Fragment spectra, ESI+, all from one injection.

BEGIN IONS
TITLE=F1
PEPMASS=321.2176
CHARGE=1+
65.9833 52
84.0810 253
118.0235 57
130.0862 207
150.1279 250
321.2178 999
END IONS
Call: Tentative composition C18H29N2O3+. Elutes at 162 s.
Assigned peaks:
- 321.2178: C18H29N2O3+ precursor
- 150.1279: C10H16N+
- 130.0862: C6H12NO2+
- 84.0810: C5H10N+

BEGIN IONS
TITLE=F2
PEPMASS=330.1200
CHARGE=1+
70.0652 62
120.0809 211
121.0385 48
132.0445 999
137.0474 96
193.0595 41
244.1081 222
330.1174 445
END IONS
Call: By mass alone: 120.0809 C8H10N+, 70.0652 C4H8N+. Possible markers: 120.0809 (phenylalanine immonium). Elutes at 129 s.

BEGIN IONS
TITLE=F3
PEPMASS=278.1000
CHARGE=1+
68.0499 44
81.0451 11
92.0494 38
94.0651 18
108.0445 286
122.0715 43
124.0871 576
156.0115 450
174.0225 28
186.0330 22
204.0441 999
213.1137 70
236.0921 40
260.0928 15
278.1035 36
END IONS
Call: By mass alone: 124.0871 C6H10N3+, 108.0445 C6H6NO+. Elutes at 141 s.

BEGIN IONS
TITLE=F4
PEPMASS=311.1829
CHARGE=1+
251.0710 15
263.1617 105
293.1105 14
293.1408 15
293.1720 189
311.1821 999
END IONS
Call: Tentative composition C15H28NaO5+. Elutes at 154 s.
Assigned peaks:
- 311.1821: C15H28NaO5+ precursor
- 293.1720: C15H26NaO4+ (loss of H2O)
- 263.1617: C14H24NaO3+ (loss of CH4O2)

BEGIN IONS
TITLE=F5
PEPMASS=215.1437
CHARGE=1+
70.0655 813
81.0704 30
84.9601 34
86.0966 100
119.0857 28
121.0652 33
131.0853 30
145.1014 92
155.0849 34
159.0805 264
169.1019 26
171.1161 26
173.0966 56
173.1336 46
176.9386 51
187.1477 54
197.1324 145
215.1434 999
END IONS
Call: Mass differences fit H2O to 197.1324, C4H8 to 159.0805. By mass alone: 145.1014 C11H13+. Elutes at 143 s.

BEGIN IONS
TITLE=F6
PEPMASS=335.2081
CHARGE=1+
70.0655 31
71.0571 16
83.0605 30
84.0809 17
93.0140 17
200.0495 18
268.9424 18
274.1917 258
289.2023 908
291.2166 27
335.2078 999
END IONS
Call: Mass differences fit CH2O2 to 289.2023. Candidate ion formulas, none certain: C17H27N4O3+ (score 0.81, explains 74%); C16H31O7+ (score 0.18, explains 43%). The first would be C17H26N4O3 as [M+H]+. Under C17H27N4O3+: fragments: 289.2023 C16H25N4O+, 274.1917 C16H24N3O+. Elutes at 138 s.

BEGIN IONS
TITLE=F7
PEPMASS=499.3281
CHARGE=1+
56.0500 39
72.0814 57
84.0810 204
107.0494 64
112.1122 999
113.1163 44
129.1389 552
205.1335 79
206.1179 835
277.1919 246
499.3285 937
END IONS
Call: Tentatively O=C(CCc1ccccc1O)NCCCNCCCCNCCCNC(=O)CCc1ccccc1O or a related isomer (C28H42N4O4, [M+H]+). Likely class: Phenols. Elutes at 148 s.
Candidates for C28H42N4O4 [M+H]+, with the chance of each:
- O=C(CCc1ccccc1O)NCCCNCCCCNCCCNC(=O)CCc1ccccc1O, p=17%
- NCCCNCCCCN(CCCNC(=O)CCc1ccc(O)cc1)C(=O)CCc1ccc(O)cc1 (in silico), p=7%
- O=C(CCc1ccc(O)cc1)NCCCNCCCCNCCCNC(=O)CCc1ccc(O)cc1, p=4%
- something else, p=72%
Assigned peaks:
- 499.3285: C28H43N4O4+ precursor
- 277.1919: C16H25N2O2+
- 206.1179: C12H16NO2+
- 205.1335: C12H17N2O+
- 129.1389: C7H17N2+
- 112.1122: C7H14N+
- 107.0494: C7H7O+
- 84.0810: C5H10N+
- 72.0814: C4H10N+

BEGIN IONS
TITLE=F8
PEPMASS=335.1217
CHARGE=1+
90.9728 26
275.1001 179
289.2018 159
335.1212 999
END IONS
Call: Composition C14H20N2NaO6+; not identified further. Another ion of the same compound would help confirm this. Elutes at 140 s.

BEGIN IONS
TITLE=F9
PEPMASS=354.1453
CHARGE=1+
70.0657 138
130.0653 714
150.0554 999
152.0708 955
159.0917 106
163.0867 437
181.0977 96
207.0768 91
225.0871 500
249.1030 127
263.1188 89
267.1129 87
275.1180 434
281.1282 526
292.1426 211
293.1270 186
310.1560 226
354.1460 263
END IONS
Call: C19H20N3O4+; most likely C19H19N3O4 as [M+H]+. No structure assigned. Elutes at 152 s.
Candidates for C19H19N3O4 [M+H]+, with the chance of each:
- Cc1ncc(CO)c(C2NC(C(=O)O)Cc3c2[nH]c2ccccc32)c1O, p=46%
- Cc1ncc(CO)c(C=NC(Cc2c[nH]c3ccccc23)C(=O)O)c1O, p=9%
- O=C(O)C1=CC(=CC=NC(Cc2c[nH]c3ccccc23)C(=O)O)CCN1, p=3%
- something else, p=42%
Assigned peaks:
- 354.1460: C19H20N3O4+ precursor
- 310.1560: C18H20N3O2+ (loss of CO2)
- 281.1282: C17H17N2O2+ (loss of C2H3NO2)
- 275.1180: C18H15N2O+ (loss of CH5NO3)
- 267.1129: C16H15N2O2+ (loss of C3H5NO2)
- 263.1188: C17H15N2O+ (loss of C2H5NO3)
- 249.1030: C16H13N2O+
- 225.0871: C10H13N2O4+
- 207.0768: C10H11N2O3+
- 181.0977: C9H13N2O2+
- 163.0867: C9H11N2O+
- 159.0917: C10H11N2+
- 152.0708: C8H10NO2+
- 150.0554: C8H8NO2+
- 130.0653: C9H8N+
- 70.0657: C4H8N+

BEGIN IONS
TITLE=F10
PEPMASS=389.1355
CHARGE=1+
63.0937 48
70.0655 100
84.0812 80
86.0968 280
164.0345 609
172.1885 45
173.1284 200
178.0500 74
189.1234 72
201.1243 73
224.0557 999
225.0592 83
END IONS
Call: C19H21N2O7+; most likely C19H20N2O7 as [M+H]+. No structure assigned. Likely class: Carboxylic acids and derivatives. A better scan would help confirm this. Elutes at 154 s.
Assigned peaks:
- 224.0557: C10H10NO5+
- 178.0500: C9H8NO3+
- 164.0345: C8H6NO3+
- 86.0968: C5H12N+
- 84.0812: C5H10N+
- 70.0655: C4H8N+

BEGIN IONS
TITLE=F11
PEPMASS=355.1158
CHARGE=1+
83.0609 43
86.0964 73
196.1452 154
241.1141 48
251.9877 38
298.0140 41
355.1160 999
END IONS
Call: By mass alone: 86.0964 C5H12N+, 83.0609 C4H7N2+. Possible markers: 86.0964 (leucine or isoleucine immonium). Elutes at 161 s.

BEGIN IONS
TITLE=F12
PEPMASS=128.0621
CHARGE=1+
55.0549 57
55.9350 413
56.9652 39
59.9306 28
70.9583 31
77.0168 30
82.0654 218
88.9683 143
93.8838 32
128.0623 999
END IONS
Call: Likely inorganic or metal-containing ion. A better scan would help confirm this. Elutes at 164 s.

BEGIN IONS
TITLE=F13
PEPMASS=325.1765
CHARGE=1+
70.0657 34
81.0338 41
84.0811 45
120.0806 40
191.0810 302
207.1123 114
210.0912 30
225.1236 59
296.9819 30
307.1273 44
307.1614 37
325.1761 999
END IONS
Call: Tentative composition C16H25N2O5+. A better scan would help confirm this. Elutes at 146 s.
Assigned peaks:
- 325.1761: C16H25N2O5+ precursor
- 225.1236: C11H17N2O3+
- 210.0912: C14H12NO+
- 207.1123: C11H15N2O2+
- 191.0810: C10H11N2O2+
- 120.0806: C8H10N+
- 84.0811: C5H10N+
- 81.0338: C5H5O+
- 70.0657: C4H8N+

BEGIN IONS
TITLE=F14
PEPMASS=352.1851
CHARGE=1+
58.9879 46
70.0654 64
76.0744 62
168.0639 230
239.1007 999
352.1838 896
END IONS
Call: Tentative composition C15H27N3NaO5+. Elutes at 166 s.
Assigned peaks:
- 352.1838: C15H27N3NaO5+ precursor
- 239.1007: C9H16N2NaO4+
- 168.0639: C6H11NNaO3+
- 70.0654: C4H8N+

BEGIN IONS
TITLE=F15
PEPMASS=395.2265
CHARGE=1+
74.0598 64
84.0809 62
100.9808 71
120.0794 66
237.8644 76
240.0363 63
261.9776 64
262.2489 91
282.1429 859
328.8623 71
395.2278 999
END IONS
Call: C17H32N4NaO5+; most likely C17H32N4O5 as [M+Na]+. No structure assigned. A better scan would help confirm this. Elutes at 165 s.
Assigned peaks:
- 395.2278: C17H32N4NaO5+ precursor
- 282.1429: C11H21N3NaO4+
- 120.0794: C6H11NNa+
- 84.0809: C5H10N+
- 74.0598: C3H8NO+

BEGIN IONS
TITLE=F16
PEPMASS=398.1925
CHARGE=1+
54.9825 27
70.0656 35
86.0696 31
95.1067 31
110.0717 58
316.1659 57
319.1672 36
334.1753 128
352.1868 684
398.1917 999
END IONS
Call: Tentative composition C18H28N3O7+. Elutes at 134 s.
Assigned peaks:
- 398.1917: C18H28N3O7+ precursor
- 352.1868: C17H26N3O5+ (loss of CH2O2)
- 334.1753: C17H24N3O4+ (loss of CH2O2 + H2O)
- 319.1672: C17H23N2O4+ (loss of CH5NO3)
- 316.1659: C17H22N3O3+ (loss of CH6O4)
- 110.0717: C5H8N3+
- 70.0656: C4H8N+

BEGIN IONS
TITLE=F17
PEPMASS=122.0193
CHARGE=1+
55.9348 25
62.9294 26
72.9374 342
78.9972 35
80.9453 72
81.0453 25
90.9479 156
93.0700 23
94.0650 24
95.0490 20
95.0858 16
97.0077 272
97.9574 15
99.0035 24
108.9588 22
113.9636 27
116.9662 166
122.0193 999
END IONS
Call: No annotation. Elutes at 123 s.

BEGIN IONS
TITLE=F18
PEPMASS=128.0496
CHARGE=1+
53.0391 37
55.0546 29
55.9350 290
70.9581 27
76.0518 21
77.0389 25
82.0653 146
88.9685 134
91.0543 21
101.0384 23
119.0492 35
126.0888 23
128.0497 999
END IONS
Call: Composition C9H6N+; not identified further. Another ion of the same compound would help confirm this. Elutes at 139 s.

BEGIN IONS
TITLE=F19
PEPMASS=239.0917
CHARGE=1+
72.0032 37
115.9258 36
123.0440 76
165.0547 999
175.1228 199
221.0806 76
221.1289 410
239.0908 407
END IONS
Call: Tentative composition C12H15O5+. The call may need more than this one scan. Elutes at 130 s.
Assigned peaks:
- 239.0908: C12H15O5+ precursor
- 221.0806: C12H13O4+ (loss of H2O)
- 165.0547: C9H9O3+ (loss of C3H6O2)
- 123.0440: C7H7O2+

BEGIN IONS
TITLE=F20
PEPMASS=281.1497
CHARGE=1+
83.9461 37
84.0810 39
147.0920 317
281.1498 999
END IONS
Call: Tentative composition C14H21N2O4+. A better scan would help confirm this. Elutes at 133 s.
Assigned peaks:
- 281.1498: C14H21N2O4+ precursor
- 147.0920: C9H11N2+
- 84.0810: C5H10N+

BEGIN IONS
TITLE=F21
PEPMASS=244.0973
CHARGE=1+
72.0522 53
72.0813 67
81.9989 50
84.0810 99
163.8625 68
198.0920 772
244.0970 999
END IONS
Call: C14H14NO3+; most likely C14H13NO3 as [M+H]+. No structure assigned. Elutes at 158 s.
Assigned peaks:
- 244.0970: C14H14NO3+ precursor
- 198.0920: C13H12NO+ (loss of CH2O2)

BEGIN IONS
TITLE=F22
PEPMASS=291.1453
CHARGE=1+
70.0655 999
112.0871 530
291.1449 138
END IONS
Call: Tentative composition C14H19N4O3+. A better scan would help confirm this. Elutes at 140 s.
Assigned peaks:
- 291.1449: C14H19N4O3+ precursor
- 112.0871: C5H10N3+
- 70.0655: C4H8N+

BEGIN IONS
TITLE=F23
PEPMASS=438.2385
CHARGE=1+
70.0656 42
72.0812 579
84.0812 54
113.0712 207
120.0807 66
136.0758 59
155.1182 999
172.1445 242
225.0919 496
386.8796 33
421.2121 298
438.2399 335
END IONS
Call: Likely Lunarine, O=C1CCC23C=CC(=O)NCCCCNCCCNC(=O)C=Cc4ccc(c2c4)OC3C1 (C25H31N3O4, [M+H]+). Elutes at 149 s.
Candidates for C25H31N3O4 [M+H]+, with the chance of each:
- Lunarine, O=C1CCC23C=CC(=O)NCCCCNCCCNC(=O)C=Cc4ccc(c2c4)OC3C1, p=72%
- O=C1CCC23C=CC(=O)NCCCNCCCCNC(=O)C=Cc4ccc(c2c4)OC3C1, p=4%
- something else, p=24%
Assigned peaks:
- 438.2399: C25H32N3O4+ precursor
- 421.2121: C25H29N2O4+ (loss of NH3)
- 225.0919: C15H13O2+
- 172.1445: C8H18N3O+
- 155.1182: C8H15N2O+
- 136.0758: C8H10NO+
- 120.0807: C8H10N+
- 113.0712: C5H9N2O+
- 84.0812: C5H10N+
- 72.0812: C4H10N+
- 70.0656: C4H8N+

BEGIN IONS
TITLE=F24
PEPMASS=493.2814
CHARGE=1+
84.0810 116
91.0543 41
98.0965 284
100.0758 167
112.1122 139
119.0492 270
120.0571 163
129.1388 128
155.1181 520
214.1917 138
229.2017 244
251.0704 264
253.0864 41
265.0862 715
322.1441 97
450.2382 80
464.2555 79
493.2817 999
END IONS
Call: Tentatively O=C1C2c3cc(ccc3OC2c2ccc(O)cc2)C2CC(O)=NCCCN1CCCCNCCCN2 or a related isomer (C28H36N4O4, [M+H]+). Elutes at 161 s.
Candidates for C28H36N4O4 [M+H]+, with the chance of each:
- O=C1C2c3cc(ccc3OC2c2ccc(O)cc2)C2CC(O)=NCCCN1CCCCNCCCN2, p=37%
- O=C1CC2NCCCNCCCCN(CCCN1)C(=O)C=Cc1ccc(O)c(c1)Oc1ccc2cc1, p=6%
- O=C1CC2NCCCCNCCCN(CCCN1)C(=O)C1c3cc2ccc3OC1c1ccc(O)cc1, p=4%
- O=C1CC2NCCCNCCCCN(CCCN1)C(=O)C1c3c(cccc32)OC1c1ccc(O)cc1, p=4%
- something else, p=49%
Assigned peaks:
- 493.2817: C28H37N4O4+ precursor
- 464.2555: C27H34N3O4+ (loss of CH3N)
- 450.2382: C26H32N3O4+ (loss of C2H5N)
- 322.1441: C20H20NO3+
- 265.0862: C17H13O3+
- 253.0864: C16H13O3+
- 251.0704: C16H11O3+
- 229.2017: C11H25N4O+
- 214.1917: C11H24N3O+
- 155.1181: C8H15N2O+
- 129.1388: C7H17N2+
- 120.0571: C8H8O+•
- 119.0492: C8H7O+
- 112.1122: C7H14N+
- 100.0758: C5H10NO+
- 98.0965: C6H12N+
- 91.0543: C7H7+
- 84.0810: C5H10N+

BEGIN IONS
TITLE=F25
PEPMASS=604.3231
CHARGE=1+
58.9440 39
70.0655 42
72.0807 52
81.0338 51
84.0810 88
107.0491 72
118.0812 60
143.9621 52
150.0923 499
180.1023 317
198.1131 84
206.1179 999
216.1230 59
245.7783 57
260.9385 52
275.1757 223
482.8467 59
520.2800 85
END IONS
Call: By mass alone: 150.0923 C9H12NO+, 84.0810 C5H10N+, 81.0338 C5H5O+, 72.0807 C4H10N+. Candidate ion formulas, none certain: C31H46N3O9+ (score 0.12, explains 78%). Elutes at 165 s.

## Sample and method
Organism or sample type: Mus musculus
MS platform: Q Exactive
Preparation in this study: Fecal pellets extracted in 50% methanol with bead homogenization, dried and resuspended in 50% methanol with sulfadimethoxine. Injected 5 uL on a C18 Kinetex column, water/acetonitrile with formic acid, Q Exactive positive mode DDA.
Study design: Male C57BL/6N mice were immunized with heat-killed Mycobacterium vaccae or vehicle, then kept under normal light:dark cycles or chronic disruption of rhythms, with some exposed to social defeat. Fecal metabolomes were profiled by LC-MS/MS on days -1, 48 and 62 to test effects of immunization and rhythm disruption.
Material: feces
Setting: normal light:dark cycle
Method: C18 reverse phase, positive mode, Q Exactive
Strain: C57BL/6N
Time: day -1
Latitude and longitude as deposited: 40.10 N, 107.25 W
Treatment: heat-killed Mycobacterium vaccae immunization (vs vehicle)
Social defeat: SHC
Dataset: ONR Primary - Stool
Keywords: GNPS, stool, sleep, metabolomics
